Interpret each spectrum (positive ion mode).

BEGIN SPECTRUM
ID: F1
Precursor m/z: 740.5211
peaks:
(603.5339,100) = C39H71O4+
(604.5385,16)
(164.0064,14)
(185.0739,12)
(341.3030,12) = C21H41O3+
(184.0738,11)
(267.2840,10)
(337.2735,9) = C21H37O3+
(267.2613,8)
(738.6350,7)
END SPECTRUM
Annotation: Tentative composition C41H75NO8P+. Likely class: Glycerophospholipids. (p = 0.61). Observed at 684 s.

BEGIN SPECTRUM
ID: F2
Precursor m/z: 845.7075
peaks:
(184.0724,100)
(233.1707,11)
(783.5583,9)
(842.8364,9)
(575.4968,8)
(760.5852,8)
(787.6028,8)
(843.6321,7)
(277.2136,7) = C13H29N2O4+
(117.0845,7)
END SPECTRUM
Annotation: Tentatively the lipid PC O-40:2 (C48H94NO7P, [M+NH4]+). (p = 0.57). Observed at 697 s.

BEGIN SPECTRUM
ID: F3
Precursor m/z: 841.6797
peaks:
(184.0716,100)
(264.2668,39) = C18H34N+
(837.6611,27)
(279.0825,23)
(824.6678,21)
(297.0975,21)
(660.6411,19)
(643.6303,19)
(235.0938,17)
(823.6863,13)
END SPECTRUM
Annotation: Likely the lipid PC O-40:4 (C48H90NO7P, [M+NH4]+). (p = 0.74). Observed at 713 s.

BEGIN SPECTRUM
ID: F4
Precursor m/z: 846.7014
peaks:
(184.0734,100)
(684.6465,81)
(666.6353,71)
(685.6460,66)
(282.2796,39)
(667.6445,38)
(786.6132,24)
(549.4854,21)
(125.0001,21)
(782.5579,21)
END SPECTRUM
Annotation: Mass differences fit C6H10O5 to 684.6465, C6H12O6 to 666.6353. Observed at 767 s.

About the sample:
Source given for the study: Pseudomonas aeruginosa group
Instrument: maXis
This injection: setting: pH 5; material: sputum culture in artificial CF medium
Title: WinCF pH Experiments
